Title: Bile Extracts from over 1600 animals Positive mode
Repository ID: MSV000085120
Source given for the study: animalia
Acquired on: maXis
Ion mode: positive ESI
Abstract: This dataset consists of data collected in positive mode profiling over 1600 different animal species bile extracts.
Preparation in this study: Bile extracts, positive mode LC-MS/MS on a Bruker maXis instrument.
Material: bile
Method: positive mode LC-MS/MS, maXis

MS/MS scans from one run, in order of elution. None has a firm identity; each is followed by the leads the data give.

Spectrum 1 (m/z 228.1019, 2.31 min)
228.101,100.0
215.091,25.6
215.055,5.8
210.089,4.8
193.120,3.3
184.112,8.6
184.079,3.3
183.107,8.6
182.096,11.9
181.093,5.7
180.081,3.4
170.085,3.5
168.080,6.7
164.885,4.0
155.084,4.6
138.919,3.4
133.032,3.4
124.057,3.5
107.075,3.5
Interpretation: C14H14NO2+; most likely C14H13NO2 as [M+H]+. No structure assigned. Estimated probability 0.87.
Peaks:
228.101 C14H14NO2+ precursor
210.089 C14H12NO+ (loss of H2O)
184.112 C13H14N+ (loss of CO2)
182.096 C13H12N+ (loss of CH2O2)
180.081 C13H10N+ (loss of CH4O2)
168.080 C12H10N+ (loss of C2H4O2)
155.084 C12H11+ (loss of C2H3NO2)
Chance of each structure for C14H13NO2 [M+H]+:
1,2,3,4-tetrahydroacridine-9-carboxylic acid, O=C(O)c1c2c(nc3ccccc13)CCCC2: 0.10
4-(4-methylanilino)benzoic acid, Cc1ccc(Nc2ccc(C(=O)O)cc2)cc1: 0.08
other: 0.82

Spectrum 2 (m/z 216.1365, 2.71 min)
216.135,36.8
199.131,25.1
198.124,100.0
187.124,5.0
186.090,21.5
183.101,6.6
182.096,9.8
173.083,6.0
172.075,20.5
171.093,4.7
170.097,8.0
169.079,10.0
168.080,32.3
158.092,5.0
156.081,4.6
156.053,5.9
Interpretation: C14H18NO+; most likely C14H17NO as [M+H]+. No structure assigned.

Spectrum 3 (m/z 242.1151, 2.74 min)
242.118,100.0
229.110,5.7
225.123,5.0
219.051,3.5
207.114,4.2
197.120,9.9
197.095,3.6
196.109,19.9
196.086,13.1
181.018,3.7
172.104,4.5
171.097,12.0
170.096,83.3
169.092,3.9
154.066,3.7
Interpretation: Precursor loses CH2O2 to 196.109. Candidate ion formulas, none certain: C15H16NO2+, score 0.61. Top candidate: [M+H]+ of C15H15NO2. Under C15H16NO2+: fragment formulas: 197.095 C14H13O+, 196.109 C14H14N+, 170.096 C12H12N+.

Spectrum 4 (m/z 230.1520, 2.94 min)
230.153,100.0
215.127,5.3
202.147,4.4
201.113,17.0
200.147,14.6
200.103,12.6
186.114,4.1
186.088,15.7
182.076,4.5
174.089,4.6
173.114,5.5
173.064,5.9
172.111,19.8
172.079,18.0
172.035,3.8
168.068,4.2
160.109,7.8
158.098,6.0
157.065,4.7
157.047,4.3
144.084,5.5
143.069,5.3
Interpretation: Tentative composition C15H20NO+.

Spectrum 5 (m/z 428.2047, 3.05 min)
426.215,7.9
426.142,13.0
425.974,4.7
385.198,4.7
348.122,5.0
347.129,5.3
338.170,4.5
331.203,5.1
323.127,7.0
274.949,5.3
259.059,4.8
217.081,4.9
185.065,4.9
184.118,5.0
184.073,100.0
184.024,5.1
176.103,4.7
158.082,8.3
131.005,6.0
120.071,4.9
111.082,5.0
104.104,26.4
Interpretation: Tentatively the lipid LPC 9:1;O2 (C17H34NO9P, [M+H]+). This scan alone may not settle the call. Estimated probability 0.68.
Peaks:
385.198 C16H34O8P+ (loss of HNCO)
348.122 C14H23NO7P+ (loss of C3H12O2)
338.170 C14H29NO6P+ (loss of C3H6O3)
217.081 C6H18O6P+
184.024 C7H6NO5+

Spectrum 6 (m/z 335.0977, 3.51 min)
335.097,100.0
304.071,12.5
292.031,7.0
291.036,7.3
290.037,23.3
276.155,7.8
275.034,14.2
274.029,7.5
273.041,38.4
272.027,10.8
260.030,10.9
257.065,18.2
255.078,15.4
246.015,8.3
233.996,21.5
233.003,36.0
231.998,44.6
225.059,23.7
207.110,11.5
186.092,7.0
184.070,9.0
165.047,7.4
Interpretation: Tentative composition C17H20ClN2OS+. Class: Benzothiazines. Estimated probability 0.72.
Peaks:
335.097 C17H20ClN2OS+ precursor
291.036 C14H12ClN2OS+ (loss of C3H8)
290.037 C15H13ClNOS+ (loss of C2H7N)
272.027 C15H11ClNS+ (loss of C2H9NO)
260.030 C14H11ClNS+ (loss of C3H9NO)
246.015 C13H9ClNS+ (loss of C4H11NO)
231.998 C12H7ClNS+
Chance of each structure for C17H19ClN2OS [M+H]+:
chlorpromazine N-oxide, C[N+](C)([O-])CCCN1c2ccccc2Sc2ccc(Cl)cc21: 0.30
2-(2-chlorophenothiazin-10-yl)-3-(dimethylamino)propan-1-ol, CN(C)CC(CO)N1c2ccccc2Sc2ccc(Cl)cc21: 0.06
other: 0.64

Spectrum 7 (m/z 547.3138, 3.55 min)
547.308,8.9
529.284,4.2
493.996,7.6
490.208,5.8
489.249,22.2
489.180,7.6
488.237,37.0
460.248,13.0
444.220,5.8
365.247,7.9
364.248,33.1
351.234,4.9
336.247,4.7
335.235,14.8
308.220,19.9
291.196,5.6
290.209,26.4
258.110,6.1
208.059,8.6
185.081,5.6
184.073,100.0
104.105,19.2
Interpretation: Precursor loses C3H9N to 488.237. Small ions: 104.105 C5H14NO+. Commonly read as 104.105 (choline), though other structures fit.

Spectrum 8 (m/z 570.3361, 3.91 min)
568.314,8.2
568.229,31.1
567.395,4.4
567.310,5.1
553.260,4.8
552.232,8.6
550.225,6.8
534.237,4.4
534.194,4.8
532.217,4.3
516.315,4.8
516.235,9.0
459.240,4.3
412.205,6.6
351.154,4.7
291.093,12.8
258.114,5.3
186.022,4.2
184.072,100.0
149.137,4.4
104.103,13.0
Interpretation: Tentatively the lipid LPC 18:1;O3 (C26H52NO10P, [M+H]+). This scan alone may not settle the call. Estimated probability 0.80.
Peaks:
412.205 C17H35NO8P+
351.154 C15H28O7P+
184.072 C5H15NO4P+
